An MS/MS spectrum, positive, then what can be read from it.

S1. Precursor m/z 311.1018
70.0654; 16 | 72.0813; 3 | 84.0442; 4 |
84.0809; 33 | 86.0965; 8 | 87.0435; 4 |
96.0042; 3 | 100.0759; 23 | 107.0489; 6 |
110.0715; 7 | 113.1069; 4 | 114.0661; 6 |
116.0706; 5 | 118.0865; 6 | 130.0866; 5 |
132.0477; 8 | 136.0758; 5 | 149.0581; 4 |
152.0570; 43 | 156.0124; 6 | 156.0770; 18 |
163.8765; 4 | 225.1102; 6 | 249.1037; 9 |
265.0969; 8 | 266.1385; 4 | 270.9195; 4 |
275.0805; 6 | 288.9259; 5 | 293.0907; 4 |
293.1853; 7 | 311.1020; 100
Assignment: Best ion formula, uncertain: C17H15N2O4+. This spectrum alone may not be enough to confirm it. Observed at 169 s.

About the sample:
Organism: Mus musculus
Acquired on: Q Exactive
Preparation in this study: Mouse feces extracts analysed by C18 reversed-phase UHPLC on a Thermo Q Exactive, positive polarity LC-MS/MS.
Sample: material: feces; medium: normal chow diet; genotype: wild type
Study: SEED - Fpr1
Tags: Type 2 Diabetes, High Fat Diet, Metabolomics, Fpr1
